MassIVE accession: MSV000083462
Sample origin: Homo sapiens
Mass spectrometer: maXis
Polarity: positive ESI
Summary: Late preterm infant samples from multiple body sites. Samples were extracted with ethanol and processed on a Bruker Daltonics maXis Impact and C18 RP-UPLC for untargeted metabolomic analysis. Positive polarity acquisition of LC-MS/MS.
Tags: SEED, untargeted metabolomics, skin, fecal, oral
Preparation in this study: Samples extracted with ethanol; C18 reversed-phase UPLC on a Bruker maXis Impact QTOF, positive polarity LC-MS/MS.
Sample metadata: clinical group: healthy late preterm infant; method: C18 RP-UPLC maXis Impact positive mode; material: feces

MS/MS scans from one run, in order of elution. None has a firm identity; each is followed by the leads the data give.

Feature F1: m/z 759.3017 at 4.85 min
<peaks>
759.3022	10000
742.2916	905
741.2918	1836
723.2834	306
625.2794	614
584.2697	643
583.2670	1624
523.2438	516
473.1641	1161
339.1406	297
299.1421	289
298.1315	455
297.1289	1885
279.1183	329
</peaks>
Neutral losses: H2O to 741.2918, 2 H2O to 723.2834, C6H8O6 to 583.2670. Candidate ion formulas, none certain: C37H47N2O15+, score 0.17; C43H43N4O9+, score 0.08. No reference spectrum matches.

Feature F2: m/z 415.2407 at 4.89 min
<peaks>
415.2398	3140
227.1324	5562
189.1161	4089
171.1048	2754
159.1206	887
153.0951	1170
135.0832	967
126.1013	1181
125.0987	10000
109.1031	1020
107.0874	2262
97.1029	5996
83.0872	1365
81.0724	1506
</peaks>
Low-mass fragments fit 109.1031 C8H13+, 107.0874 C8H11+, 97.1029 C7H13+, 83.0872 C6H11+. No formula scored well. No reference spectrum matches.

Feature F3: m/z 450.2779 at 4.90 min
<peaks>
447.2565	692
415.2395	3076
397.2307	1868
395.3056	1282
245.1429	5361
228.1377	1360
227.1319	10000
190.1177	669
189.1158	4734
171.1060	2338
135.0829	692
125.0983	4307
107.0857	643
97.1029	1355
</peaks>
Neutral losses: H2O + NH3 to 415.2395. Low-mass fragments fit 97.1029 C7H13+. No formula scored well. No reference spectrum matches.

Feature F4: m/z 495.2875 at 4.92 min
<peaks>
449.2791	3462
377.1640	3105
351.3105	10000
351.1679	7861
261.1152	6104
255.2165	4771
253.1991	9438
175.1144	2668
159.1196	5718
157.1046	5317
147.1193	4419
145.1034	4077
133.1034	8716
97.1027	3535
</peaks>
Ion formula probably C27H44O6P+. Much of the strong signal is not assigned to this ion.

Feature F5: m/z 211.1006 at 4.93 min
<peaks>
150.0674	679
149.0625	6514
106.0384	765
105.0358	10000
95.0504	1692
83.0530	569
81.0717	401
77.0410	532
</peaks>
Candidate ion formulas, none certain: C8H19O4S+, score 0.32. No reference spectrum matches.

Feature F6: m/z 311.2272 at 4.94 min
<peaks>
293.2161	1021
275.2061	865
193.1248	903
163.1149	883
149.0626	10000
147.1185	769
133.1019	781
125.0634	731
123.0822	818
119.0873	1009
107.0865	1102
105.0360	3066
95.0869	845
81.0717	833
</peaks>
Neutral losses: H2O to 293.2161. Low-mass fragments fit 107.0865 C8H11+, 95.0869 C7H11+, 81.0717 C6H9+. No formula scored well. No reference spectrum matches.

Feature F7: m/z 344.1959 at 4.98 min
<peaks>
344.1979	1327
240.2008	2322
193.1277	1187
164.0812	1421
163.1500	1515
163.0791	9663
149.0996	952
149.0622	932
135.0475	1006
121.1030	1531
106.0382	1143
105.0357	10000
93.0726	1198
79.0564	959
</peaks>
Low-mass fragments fit 163.1500 C12H19+, 121.1030 C9H13+. No formula scored well. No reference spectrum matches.

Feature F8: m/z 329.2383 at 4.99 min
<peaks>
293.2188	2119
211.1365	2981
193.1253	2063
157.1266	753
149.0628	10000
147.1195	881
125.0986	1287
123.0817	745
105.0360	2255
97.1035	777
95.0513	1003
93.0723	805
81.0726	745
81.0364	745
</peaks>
Neutral losses: 2 H2O to 293.2188. No formula scored well. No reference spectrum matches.

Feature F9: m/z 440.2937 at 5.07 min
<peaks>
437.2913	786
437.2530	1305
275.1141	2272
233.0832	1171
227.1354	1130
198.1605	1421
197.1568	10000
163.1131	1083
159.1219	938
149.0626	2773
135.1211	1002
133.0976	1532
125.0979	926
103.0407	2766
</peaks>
Low-mass fragments fit 125.0979 C8H13O+. No formula scored well. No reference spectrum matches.

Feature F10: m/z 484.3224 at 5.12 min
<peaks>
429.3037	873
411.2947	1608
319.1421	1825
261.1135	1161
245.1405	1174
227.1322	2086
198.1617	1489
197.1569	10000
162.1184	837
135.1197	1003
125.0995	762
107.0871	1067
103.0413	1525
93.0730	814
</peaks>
Low-mass fragments fit 107.0871 C8H11+. No formula scored well. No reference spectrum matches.

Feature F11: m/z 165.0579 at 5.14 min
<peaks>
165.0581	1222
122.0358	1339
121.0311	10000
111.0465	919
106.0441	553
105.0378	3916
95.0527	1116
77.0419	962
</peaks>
Neutral losses: C2H4O2 to 105.0378. Candidate ion formulas, none certain: C6H13O3S+, score 0.55. The first would be C6H12O3S as [M+H]+. Under C6H13O3S+: assigned ions: 121.0311 C4H9O2S+, 105.0378 C4H9OS+, 77.0419 C3H9S+. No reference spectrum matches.

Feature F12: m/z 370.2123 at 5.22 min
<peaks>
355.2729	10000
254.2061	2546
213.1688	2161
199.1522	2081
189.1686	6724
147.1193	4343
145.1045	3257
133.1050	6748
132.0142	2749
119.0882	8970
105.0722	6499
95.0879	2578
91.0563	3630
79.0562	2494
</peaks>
No formula scored well. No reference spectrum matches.

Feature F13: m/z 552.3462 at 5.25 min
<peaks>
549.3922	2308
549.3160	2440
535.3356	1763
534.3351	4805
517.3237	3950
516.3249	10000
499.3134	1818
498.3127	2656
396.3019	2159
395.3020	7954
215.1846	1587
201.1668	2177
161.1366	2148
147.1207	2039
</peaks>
Neutral losses: H2O to 534.3351, 2 H2O to 516.3249, 3 H2O to 498.3127. No formula scored well. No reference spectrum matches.

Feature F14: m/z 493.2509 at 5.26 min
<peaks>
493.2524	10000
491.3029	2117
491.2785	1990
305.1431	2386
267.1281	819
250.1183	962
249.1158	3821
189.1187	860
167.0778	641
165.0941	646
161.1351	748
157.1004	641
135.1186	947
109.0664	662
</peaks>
Low-mass fragments fit 135.1186 C10H15+, 109.0664 C7H9O+. No formula scored well. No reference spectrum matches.

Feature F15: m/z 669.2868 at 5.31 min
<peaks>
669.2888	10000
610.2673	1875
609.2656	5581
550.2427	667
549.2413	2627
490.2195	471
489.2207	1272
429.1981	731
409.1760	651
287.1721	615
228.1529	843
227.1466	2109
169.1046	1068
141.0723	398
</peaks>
Neutral losses: C2H4O2 to 609.2656, C6H12O6 to 489.2207. No formula scored well. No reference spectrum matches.

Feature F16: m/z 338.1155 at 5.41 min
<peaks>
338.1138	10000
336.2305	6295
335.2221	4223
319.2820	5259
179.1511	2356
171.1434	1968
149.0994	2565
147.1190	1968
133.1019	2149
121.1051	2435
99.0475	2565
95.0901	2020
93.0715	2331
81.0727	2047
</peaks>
Ion formula probably C16H15F2N5Na+. A better scan would help confirm this.

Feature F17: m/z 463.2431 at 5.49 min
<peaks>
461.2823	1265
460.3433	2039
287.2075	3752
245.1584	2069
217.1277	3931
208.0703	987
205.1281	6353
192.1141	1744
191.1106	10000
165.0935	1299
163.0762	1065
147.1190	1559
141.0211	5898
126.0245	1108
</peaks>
Neutral losses: C6H8O6 to 287.2075. No formula scored well. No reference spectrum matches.

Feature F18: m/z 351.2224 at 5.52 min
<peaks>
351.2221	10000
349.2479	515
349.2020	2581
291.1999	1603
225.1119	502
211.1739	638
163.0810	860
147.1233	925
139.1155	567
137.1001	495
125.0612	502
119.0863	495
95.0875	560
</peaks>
The ion is C17H32N2NaO4+. Another ion of the same compound would help confirm this.

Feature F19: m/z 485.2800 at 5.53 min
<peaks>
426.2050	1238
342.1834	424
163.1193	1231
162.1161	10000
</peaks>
Neutral losses: C3H9N to 426.2050. Candidate ion formulas, none certain: C23H41N4O5S+, score 0.12. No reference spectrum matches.

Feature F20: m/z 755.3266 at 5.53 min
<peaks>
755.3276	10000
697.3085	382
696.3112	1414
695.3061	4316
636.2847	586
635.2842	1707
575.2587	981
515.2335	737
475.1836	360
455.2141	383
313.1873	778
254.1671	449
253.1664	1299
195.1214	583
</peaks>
Neutral losses: C2H4O2 to 695.3061, C6H12O6 to 575.2587. Candidate ion formulas, none certain: C40H51O14+, score 0.16. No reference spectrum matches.

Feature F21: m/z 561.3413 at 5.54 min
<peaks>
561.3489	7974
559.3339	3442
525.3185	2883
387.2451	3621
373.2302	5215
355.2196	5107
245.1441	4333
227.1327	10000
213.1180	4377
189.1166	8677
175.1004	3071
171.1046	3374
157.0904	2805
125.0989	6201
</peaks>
Neutral losses: 2 H2O to 525.3185. No formula scored well. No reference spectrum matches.

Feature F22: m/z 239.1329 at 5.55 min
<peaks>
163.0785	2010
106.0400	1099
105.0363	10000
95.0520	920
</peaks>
Candidate ion formulas, none certain: C10H23O4S+, score 0.15. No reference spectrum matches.

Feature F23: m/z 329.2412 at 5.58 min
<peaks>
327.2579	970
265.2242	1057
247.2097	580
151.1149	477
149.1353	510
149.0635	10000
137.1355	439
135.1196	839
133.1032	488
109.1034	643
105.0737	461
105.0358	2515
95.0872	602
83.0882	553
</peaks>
Ion formula probably C17H33N2O4+. A better scan would help confirm this. Much of the strong signal is not assigned to this ion.

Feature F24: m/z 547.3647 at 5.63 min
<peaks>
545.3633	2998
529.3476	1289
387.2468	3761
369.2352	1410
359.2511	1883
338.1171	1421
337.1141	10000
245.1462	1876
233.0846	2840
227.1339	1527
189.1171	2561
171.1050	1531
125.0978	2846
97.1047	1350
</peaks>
Low-mass fragments fit 125.0978 C8H13O+. No formula scored well. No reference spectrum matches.

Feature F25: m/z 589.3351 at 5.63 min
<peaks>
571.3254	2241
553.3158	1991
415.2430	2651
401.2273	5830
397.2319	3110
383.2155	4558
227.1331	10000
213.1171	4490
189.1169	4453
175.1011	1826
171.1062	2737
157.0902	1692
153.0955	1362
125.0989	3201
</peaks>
Neutral losses: H2O to 571.3254, 2 H2O to 553.3158. No formula scored well. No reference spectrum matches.

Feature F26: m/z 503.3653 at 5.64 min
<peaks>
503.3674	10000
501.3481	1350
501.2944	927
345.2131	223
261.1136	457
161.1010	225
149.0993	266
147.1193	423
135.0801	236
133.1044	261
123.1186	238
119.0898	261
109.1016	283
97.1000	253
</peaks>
Low-mass fragments fit 123.1186 C9H15+, 97.1000 C7H13+. No formula scored well. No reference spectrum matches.

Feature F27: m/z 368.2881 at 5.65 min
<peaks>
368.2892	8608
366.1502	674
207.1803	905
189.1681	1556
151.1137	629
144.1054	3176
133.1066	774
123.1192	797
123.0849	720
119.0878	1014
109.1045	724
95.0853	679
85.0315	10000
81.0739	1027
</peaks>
Low-mass fragments fit 151.1137 C10H15O+. No formula scored well. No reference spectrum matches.

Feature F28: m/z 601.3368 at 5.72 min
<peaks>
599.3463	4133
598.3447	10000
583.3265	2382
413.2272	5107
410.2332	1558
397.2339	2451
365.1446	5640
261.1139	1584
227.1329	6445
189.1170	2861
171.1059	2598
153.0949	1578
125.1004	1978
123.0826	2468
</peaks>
Neutral losses: H2O to 583.3265. No formula scored well. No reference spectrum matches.

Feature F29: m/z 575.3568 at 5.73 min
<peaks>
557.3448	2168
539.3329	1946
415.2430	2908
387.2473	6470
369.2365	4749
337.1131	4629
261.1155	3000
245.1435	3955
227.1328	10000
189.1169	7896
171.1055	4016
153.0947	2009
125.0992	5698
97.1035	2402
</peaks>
Neutral losses: H2O to 557.3448, 2 H2O to 539.3329. Candidate ion formulas, none certain: C28H51N2O10+, score 0.14. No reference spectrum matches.
